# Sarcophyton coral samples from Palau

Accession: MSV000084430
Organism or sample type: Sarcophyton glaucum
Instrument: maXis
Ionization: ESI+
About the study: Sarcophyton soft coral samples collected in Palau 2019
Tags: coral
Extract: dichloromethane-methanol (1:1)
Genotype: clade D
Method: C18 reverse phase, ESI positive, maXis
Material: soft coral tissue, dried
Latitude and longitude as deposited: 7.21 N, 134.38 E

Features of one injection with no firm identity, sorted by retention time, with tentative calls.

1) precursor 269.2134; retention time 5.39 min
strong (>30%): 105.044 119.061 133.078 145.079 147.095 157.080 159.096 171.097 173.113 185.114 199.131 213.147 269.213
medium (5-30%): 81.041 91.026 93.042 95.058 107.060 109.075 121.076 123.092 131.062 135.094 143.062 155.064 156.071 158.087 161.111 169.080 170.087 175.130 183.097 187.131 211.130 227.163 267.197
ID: Not annotated.

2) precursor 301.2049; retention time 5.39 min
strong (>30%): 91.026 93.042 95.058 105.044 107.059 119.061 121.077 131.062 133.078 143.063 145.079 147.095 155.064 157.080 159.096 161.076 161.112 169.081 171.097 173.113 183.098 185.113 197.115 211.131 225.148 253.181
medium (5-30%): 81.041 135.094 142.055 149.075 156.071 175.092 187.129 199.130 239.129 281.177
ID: No confident match or formula.

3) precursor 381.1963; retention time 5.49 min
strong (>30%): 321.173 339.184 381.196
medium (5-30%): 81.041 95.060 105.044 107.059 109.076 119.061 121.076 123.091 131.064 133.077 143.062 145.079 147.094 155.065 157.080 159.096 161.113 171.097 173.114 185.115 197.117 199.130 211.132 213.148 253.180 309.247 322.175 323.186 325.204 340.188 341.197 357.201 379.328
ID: Mass differences fit C2H4O2 to 321.173. By mass alone: 123.091 C7H11N2+, 119.061 C7H7N2+, 109.076 C6H9N2+, 105.044 C6H5N2+, 95.060 C5H7N2+.

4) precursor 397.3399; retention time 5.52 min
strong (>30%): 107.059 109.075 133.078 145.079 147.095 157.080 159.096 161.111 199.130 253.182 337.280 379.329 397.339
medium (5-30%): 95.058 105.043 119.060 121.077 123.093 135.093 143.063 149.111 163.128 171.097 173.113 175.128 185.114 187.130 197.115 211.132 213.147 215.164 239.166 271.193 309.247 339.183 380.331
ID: Mass differences fit H2O to 379.329. By mass alone: 119.060 C7H7N2+.

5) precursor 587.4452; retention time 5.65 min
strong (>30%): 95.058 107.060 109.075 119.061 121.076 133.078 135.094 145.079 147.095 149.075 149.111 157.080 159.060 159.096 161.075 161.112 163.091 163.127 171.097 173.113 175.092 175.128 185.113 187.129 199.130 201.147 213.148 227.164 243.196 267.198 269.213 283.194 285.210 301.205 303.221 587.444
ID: By mass alone: 119.061 C7H7N2+.

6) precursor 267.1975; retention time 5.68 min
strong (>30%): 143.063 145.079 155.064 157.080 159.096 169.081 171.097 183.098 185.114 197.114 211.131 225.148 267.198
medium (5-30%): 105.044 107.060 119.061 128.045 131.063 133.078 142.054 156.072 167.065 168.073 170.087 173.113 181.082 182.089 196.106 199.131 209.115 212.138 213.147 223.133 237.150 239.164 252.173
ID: Not annotated.

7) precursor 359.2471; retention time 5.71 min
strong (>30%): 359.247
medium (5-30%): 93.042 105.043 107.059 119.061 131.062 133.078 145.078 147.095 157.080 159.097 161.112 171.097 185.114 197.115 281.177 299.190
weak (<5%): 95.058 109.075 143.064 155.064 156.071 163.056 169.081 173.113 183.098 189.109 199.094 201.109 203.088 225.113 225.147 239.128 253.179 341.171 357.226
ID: By mass alone: 119.061 C7H7N2+.

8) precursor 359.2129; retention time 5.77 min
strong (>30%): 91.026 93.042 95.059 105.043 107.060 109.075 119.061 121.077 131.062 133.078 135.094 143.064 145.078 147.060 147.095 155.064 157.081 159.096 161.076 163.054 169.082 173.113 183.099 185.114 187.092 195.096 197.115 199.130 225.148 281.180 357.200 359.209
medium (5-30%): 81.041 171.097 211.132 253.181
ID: By mass alone: 119.061 C7H7N2+, 107.060 C6H7N2+.

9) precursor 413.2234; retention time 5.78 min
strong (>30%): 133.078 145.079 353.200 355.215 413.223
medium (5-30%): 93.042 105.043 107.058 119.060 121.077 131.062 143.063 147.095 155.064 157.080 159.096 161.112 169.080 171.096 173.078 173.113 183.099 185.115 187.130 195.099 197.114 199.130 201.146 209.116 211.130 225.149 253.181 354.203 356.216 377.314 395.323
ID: By mass alone: 119.060 C7H7N2+.

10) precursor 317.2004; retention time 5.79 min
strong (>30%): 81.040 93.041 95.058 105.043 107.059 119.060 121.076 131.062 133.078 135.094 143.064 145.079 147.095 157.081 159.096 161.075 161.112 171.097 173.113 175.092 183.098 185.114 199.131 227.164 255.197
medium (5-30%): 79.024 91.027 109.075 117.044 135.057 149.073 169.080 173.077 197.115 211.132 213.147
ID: By mass alone: 119.060 C7H7N2+, 117.044 C7H5N2+.

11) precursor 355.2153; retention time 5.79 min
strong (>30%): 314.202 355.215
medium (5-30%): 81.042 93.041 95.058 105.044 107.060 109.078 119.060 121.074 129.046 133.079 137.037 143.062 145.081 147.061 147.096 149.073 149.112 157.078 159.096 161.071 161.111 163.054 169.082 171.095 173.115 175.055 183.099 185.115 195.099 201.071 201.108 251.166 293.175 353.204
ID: By mass alone: 119.060 C7H7N2+, 107.060 C6H7N2+.

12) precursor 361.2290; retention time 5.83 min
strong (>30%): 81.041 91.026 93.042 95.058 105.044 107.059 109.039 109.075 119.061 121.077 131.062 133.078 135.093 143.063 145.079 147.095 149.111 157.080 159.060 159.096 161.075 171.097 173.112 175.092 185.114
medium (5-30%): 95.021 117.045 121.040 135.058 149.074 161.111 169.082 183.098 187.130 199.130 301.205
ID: By mass alone: 119.061 C7H7N2+, 117.045 C7H5N2+.

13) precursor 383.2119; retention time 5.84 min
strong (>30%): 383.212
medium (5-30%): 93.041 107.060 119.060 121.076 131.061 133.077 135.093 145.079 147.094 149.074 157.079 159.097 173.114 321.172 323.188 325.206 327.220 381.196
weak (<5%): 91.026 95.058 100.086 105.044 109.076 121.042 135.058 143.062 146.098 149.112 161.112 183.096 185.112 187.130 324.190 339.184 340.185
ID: By mass alone: 119.060 C7H7N2+, 109.076 C6H9N2+, 107.060 C6H7N2+, 105.044 C6H5N2+.

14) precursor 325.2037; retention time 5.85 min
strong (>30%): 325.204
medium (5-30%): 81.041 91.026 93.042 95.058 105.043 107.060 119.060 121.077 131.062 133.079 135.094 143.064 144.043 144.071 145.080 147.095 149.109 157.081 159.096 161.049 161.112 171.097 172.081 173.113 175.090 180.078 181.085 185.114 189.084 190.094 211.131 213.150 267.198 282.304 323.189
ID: By mass alone: 119.060 C7H7N2+, 107.060 C6H7N2+.

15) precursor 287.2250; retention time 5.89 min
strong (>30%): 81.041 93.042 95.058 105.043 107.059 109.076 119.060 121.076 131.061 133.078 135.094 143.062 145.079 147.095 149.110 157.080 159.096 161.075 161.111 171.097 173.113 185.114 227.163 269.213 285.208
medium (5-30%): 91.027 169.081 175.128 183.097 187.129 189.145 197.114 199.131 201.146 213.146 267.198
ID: Mass differences fit H2O to 269.213. By mass alone: 119.060 C7H7N2+.
